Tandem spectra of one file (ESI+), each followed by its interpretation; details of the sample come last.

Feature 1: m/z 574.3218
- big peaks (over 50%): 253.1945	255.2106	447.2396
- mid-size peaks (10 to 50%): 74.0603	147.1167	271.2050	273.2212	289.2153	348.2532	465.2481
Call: Fragment formulas: 447.2396 C25H35O7+, 255.2106 C19H27+. Best ion formula, uncertain: C28H48NO11+. (p = 0.57). Observed at 177 s.

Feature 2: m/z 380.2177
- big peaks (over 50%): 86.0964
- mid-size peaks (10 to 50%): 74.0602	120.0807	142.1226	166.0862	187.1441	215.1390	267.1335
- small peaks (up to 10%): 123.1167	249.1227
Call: Fragments: 267.1335 C13H19N2O4+, 215.1390 C10H19N2O3+, 187.1441 C9H19N2O2+, 166.0862 C9H12NO2+, 142.1226 C8H16NO+, 86.0964 C5H12N+. Tentatively Ile-Thr-Phe, CCC(C)C(N)C(=O)NC(C(=O)NC(Cc1ccccc1)C(=O)O)C(C)O or a related isomer (C19H29N3O5, [M+H]+). Class: Polypeptides. (p = 0.56). Observed at 170 s.
Ranked candidates for C19H29N3O5 [M+H]+: Ile-Thr-Phe, CCC(C)C(N)C(=O)NC(C(=O)NC(Cc1ccccc1)C(=O)O)C(C)O (0.56); Leu-Thr-Phe, CC(C)CC(N)C(=O)NC(C(=O)NC(Cc1ccccc1)C(=O)O)C(C)O (0.08); something else (0.36)

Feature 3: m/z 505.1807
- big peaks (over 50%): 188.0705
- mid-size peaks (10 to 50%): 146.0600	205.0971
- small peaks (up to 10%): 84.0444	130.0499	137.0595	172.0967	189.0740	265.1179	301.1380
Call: By mass alone: 130.0499 C5H8NO3+. Candidate ion formulas, none certain: C24H29N2O10+ (96% of fragment height). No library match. Observed at 59 s.

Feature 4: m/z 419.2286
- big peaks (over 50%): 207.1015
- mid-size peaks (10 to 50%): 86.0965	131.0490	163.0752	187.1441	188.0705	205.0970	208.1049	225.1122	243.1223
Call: By mass alone: 86.0965 C5H12N+. Commonly read as 86.0965 (leucine or isoleucine immonium), though other structures fit. Candidate ion formulas, none certain: C21H31N4O5+ (100% of fragment height). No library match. Observed at 177 s.

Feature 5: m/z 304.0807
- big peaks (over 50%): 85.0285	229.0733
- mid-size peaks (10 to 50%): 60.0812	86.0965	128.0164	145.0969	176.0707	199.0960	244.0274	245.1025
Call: Peaks explained: 176.0707 C10H10NO2+, 85.0285 C4H5O2+. Best ion formula, uncertain: C15H14NO6+. Observed at 80 s.

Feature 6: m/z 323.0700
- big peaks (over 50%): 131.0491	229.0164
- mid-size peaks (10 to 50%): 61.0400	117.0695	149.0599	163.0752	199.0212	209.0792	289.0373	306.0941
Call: By mass alone: 117.0695 C9H9+. Formula: undetermined. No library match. Observed at 59 s.

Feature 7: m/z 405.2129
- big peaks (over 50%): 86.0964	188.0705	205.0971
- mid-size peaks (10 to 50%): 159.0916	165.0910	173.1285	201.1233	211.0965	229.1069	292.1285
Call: Assigned ions: 205.0971 C11H13N2O2+, 188.0705 C11H10NO2+, 86.0964 C5H12N+. Tentatively CCC(C)C(N)C(=O)NC(CO)C(=O)NC(Cc1c[nH]c2ccccc12)C(=O)O or a related isomer (C20H28N4O5, [M+H]+). Class: Polypeptides. (p = 0.52). Observed at 161 s.
Ranked candidates for C20H28N4O5 [M+H]+: CCC(C)C(N)C(=O)NC(CO)C(=O)NC(Cc1c[nH]c2ccccc12)C(=O)O (0.06); CC(C)CC(N)C(=O)NC(CO)C(=O)NC(Cc1c[nH]c2ccccc12)C(=O)O (0.05); something else (0.89)

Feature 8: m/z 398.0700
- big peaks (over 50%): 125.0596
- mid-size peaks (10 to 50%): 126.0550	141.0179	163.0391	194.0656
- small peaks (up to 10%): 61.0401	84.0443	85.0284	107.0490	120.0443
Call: By mass alone: 126.0550 C6H8NO2+, 125.0596 C7H9O2+, 85.0284 C4H5O2+, 84.0443 C4H6NO+. Formula: undetermined. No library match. Observed at 59 s.

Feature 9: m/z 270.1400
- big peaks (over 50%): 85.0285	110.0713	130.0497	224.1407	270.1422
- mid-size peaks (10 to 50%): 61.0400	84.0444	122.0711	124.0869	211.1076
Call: By mass alone: 122.0711 C6H8N3+. Formula: undetermined. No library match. Observed at 71 s.

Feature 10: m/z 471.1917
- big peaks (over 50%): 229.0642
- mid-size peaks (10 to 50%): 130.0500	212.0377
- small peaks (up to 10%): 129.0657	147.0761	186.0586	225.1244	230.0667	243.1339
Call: By mass alone: 130.0500 C5H8NO3+, 129.0657 C5H9N2O2+. Formula: undetermined. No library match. Observed at 109 s.

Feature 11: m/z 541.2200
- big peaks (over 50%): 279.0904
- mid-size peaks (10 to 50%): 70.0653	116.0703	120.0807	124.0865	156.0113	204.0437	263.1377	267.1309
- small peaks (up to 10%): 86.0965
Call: By mass alone: 124.0865 C6H10N3+, 120.0807 C8H10N+, 116.0703 C5H10NO2+, 86.0965 C5H12N+, 70.0653 C4H8N+. Commonly read as 120.0807 (phenylalanine immonium), 70.0653 (proline immonium), though other structures fit. Formula: undetermined. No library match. Observed at 138 s.

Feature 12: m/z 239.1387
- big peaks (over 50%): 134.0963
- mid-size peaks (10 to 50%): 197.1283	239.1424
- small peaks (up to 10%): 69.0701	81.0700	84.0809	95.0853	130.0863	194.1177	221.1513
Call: Precursor loses C2H2O to 197.1283. Peaks explained: 197.1283 C10H17N2O2+, 194.1177 C11H16NO2+, 134.0963 C9H12N+. Best ion formula, uncertain: C12H19N2O3+. (p = 0.59). Observed at 179 s.

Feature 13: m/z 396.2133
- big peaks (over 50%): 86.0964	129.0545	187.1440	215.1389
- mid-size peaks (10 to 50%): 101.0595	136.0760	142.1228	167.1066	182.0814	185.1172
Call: Fragment formulas: 215.1389 C10H19N2O3+, 187.1440 C9H19N2O2+, 167.1066 C10H15O2+, 142.1228 C8H16NO+, 129.0545 C6H9O3+, 86.0964 C5H12N+. Best ion formula, uncertain: C19H30N3O6+. (p = 0.57). Observed at 121 s.
Ranked candidates for C19H29N3O6 [M+H]+: Leu-Thr-Tyr, CC(C)CC(N)C(=O)NC(C(=O)NC(Cc1ccc(O)cc1)C(=O)O)C(C)O (0.10); Thr-Ile-Tyr, CCC(C)C(NC(=O)C(N)C(C)O)C(=O)NC(Cc1ccc(O)cc1)C(=O)O (0.09); Thr-Leu-Tyr, CC(C)CC(NC(=O)C(N)C(C)O)C(=O)NC(Cc1ccc(O)cc1)C(=O)O (0.05); Ile-Thr-Tyr, CCC(C)C(N)C(=O)NC(C(=O)NC(Cc1ccc(O)cc1)C(=O)O)C(C)O (0.04); something else (0.72)

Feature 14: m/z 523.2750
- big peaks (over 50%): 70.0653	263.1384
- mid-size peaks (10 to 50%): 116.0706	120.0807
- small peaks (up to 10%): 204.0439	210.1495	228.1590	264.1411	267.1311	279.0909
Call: By mass alone: 120.0807 C8H10N+, 116.0706 C5H10NO2+, 70.0653 C4H8N+. Commonly read as 70.0653 (proline immonium), though other structures fit. Formula: undetermined. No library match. Observed at 137 s.

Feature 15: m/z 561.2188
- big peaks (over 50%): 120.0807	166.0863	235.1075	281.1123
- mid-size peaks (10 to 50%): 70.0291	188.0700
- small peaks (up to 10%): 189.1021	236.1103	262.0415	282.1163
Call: C26H33N4O10+; most likely C13H16N2O5 as [2M+H]+. No structure assigned. This ion alone may not settle the call. (p = 0.78). Observed at 61 s.

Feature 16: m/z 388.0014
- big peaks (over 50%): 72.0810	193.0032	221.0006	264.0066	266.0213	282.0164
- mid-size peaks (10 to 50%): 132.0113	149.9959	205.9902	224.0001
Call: Probably not a sample metabolite as such: iron adduct ion, FeC18H10N3O4+. (p = 0.78). Observed at 63 s.

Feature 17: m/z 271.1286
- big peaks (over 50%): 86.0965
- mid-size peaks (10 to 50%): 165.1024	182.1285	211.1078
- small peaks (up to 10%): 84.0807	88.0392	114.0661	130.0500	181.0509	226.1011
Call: Precursor loses C2H4O2 to 211.1078. Fragments: 211.1078 C10H15N2O3+, 165.1024 C9H13N2O+, 130.0500 C5H8NO3+, 88.0392 C3H6NO2+, 86.0965 C5H12N+, 84.0807 C5H10N+. Best ion formula, uncertain: C12H19N2O5+. (p = 0.63). Observed at 116 s.

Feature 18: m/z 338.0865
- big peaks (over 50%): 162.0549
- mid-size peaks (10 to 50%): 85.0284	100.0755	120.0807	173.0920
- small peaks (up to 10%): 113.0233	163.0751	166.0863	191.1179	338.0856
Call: Precursor loses C6H8O6 to 162.0549. Main product ions: 162.0549 C9H8NO2+, 120.0807 C8H10N+, 100.0755 C5H10NO+, 85.0284 C4H5O2+. C15H16NO8+; most likely C15H15NO8 as [M+H]+. No structure assigned. Class: Organooxygen compounds. (p = 0.80). Observed at 119 s.

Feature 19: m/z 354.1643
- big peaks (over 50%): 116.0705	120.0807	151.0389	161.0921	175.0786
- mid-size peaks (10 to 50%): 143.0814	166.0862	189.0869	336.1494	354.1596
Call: Peaks explained: 151.0389 C8H7O3+, 120.0807 C8H10N+, 116.0705 C5H10NO2+. Best ion formula, uncertain: C16H24N3O6+. (p = 0.58). Observed at 117 s.
Ranked candidates for C16H23N3O6 [M+H]+: Ser-Thr-Phe, CC(O)C(NC(=O)C(N)CO)C(=O)NC(Cc1ccccc1)C(=O)O (0.38); Thr-Ser-Phe, CC(O)C(N)C(=O)NC(CO)C(=O)NC(Cc1ccccc1)C(=O)O (0.04); something else (0.58)

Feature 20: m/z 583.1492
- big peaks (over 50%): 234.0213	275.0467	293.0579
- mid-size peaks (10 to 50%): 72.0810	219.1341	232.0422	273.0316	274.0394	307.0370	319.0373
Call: By mass alone: 72.0810 C4H10N+. Formula: undetermined. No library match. Observed at 89 s.

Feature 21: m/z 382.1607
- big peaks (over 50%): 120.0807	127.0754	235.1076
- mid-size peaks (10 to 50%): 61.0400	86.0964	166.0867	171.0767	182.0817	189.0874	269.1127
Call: Assigned ions: 235.1076 C12H15N2O3+, 127.0754 C7H11O2+, 120.0807 C8H10N+, 86.0964 C5H12N+. C17H24N3O7+; most likely C17H23N3O7 as [M+H]+. No structure assigned. (p = 0.77). Observed at 72 s.
Ranked candidates for C17H23N3O7 [M+H]+: Ser-Glu-Phe, NC(CO)C(=O)NC(CCC(=O)O)C(=O)NC(Cc1ccccc1)C(=O)O (0.14); Phe-Ser-Glu, NC(Cc1ccccc1)C(=O)NC(CO)C(=O)NC(CCC(=O)O)C(=O)O (0.08); Phe-Glu-Ser, NC(Cc1ccccc1)C(=O)NC(CCC(=O)O)C(=O)NC(CO)C(=O)O (0.06); Ser-Phe-Glu, NC(CO)C(=O)NC(Cc1ccccc1)C(=O)NC(CCC(=O)O)C(=O)O (0.04); something else (0.68)

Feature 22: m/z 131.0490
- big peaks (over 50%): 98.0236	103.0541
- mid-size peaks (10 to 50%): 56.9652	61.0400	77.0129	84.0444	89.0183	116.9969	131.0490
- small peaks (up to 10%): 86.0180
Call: Precursor loses CO to 103.0541. Ion formula C9H7O+; adduct and structure open. Much of the strong signal is not assigned to this ion. Observed at 180 s.

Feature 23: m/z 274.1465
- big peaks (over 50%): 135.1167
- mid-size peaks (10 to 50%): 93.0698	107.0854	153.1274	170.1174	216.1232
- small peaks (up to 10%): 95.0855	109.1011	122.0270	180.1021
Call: Assigned ions: 135.1167 C10H15+, 107.0854 C8H11+. C13H24NO3S+; most likely C13H23NO3S as [M+H]+. No structure assigned. (p = 0.78). Observed at 110 s.
Ranked candidates for C13H23NO3S [M+H]+: CC1(O)CC2C(CC1SCC(N)C(=O)O)C2(C)C (0.05); CC1CCC(C(C)(C)SCC(N)C(=O)O)C(=O)C1 (0.05); something else (0.90)

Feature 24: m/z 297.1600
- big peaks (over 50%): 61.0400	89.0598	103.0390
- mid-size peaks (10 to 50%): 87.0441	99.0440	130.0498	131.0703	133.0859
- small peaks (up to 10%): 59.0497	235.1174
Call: By mass alone: 99.0440 C5H7O2+, 89.0598 C4H9O2+, 87.0441 C4H7O2+, 59.0497 C3H7O+. Commonly read as 89.0598 (polyethylene glycol unit), though other structures fit. Formula: undetermined. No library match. Observed at 87 s.

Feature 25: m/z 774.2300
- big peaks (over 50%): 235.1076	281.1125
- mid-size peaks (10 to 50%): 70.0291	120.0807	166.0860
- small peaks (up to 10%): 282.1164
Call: By mass alone: 120.0807 C8H10N+, 70.0291 C3H4NO+. Commonly read as 120.0807 (phenylalanine immonium), though other structures fit. Formula: undetermined. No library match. Observed at 68 s.

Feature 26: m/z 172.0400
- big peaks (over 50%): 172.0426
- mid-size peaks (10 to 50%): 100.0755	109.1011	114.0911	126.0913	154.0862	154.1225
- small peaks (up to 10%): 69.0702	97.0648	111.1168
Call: By mass alone: 97.0648 C6H9O+. Formula: undetermined. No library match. Observed at 73 s.

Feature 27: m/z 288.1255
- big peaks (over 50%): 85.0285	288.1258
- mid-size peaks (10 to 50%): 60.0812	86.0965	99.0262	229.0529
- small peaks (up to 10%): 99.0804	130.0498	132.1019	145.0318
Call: Precursor loses C3H9N to 229.0529. Candidate ion formulas, none certain: C13H22NO4S+ (91% of fragment height). Top candidate: [M+H]+ of C13H21NO4S. If C13H22NO4S+: assigned ions: 229.0529 C10H13O4S+, 99.0804 C6H11O+, 99.0262 C5H7S+, 86.0965 C5H12N+, 85.0285 C4H5O2+, 60.0812 C3H10N+. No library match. Observed at 126 s.

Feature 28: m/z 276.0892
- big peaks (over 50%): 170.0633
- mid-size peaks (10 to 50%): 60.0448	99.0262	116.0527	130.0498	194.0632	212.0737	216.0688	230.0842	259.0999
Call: Precursor loses CH2O2 to 230.0842, C2H4O2 to 216.0688, CH2O2 + H2O to 212.0737. Fragment formulas: 212.0737 C10H14NO2S+, 170.0633 C8H12NOS+, 99.0262 C5H7S+. C11H18NO5S+; most likely C11H17NO5S as [M+H]+. No structure assigned. Class: Carboxylic acids and derivatives. (p = 0.85). Observed at 159 s.

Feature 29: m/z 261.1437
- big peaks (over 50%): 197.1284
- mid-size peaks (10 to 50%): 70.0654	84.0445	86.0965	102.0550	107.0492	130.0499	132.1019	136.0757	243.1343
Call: Precursor loses H2O to 243.1343, CH2O2 + H2O to 197.1284, C5H7NO3 to 132.1019. Fragment formulas: 197.1284 C10H17N2O2+, 132.1019 C6H14NO2+, 86.0965 C5H12N+. Tentatively Glu-Leu, CC(C)CC(NC(=O)C(N)CCC(=O)O)C(=O)O or a related isomer (C11H20N2O5, [M+H]+). Class: Carboxylic acids and derivatives. (p = 0.50). Observed at 74 s.
Ranked candidates for C11H20N2O5 [M+H]+: Glu-Leu, CC(C)CC(NC(=O)C(N)CCC(=O)O)C(=O)O (0.50); glutamylisoleucine, CCC(C)C(NC(=O)C(N)CCC(=O)O)C(=O)O (0.06); something else (0.44)

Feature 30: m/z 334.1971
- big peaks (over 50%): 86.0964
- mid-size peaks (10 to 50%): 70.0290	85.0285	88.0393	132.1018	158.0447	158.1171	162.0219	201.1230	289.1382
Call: Best ion formula, uncertain: C14H28N3O6+. This spectrum alone may not be enough to confirm it. (p = 0.52). Observed at 115 s.

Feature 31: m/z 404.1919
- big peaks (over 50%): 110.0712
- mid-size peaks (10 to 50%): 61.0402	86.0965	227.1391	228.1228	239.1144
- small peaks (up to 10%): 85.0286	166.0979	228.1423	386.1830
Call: Main product ions: 386.1830 C19H24N5O4+, 239.1144 C10H15N4O3+, 228.1228 C11H18NO4+, 227.1391 C11H19N2O3+, 110.0712 C5H8N3+, 86.0965 C5H12N+. Best ion formula, uncertain: C19H26N5O5+. (p = 0.60). Observed at 67 s.

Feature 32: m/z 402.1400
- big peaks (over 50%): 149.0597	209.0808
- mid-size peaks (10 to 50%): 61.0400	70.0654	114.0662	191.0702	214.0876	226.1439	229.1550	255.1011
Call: Best ion formula, uncertain: C17H24NO10+. A better scan would help confirm this. (p = 0.82). Observed at 109 s.

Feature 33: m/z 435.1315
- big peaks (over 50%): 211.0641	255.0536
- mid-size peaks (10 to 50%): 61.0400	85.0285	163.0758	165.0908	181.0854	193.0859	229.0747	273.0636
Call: By mass alone: 85.0285 C4H5O2+. Formula: undetermined. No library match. Observed at 179 s.

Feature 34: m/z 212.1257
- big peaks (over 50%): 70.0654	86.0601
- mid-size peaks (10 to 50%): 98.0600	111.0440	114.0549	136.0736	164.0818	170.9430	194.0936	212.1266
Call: By mass alone: 86.0601 C4H8NO+, 70.0654 C4H8N+. Commonly read as 70.0654 (proline immonium), though other structures fit. Formula: undetermined. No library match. Observed at 75 s.

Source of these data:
Organism: Homo sapiens
Mass spectrometer: Q Exactive
Preparation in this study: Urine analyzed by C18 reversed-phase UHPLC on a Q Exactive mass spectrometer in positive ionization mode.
Run details: material: urine; method: C18 RP-UHPLC positive mode, Q Exactive; clinical group: healthy
Study: SEED Grants - - Urine
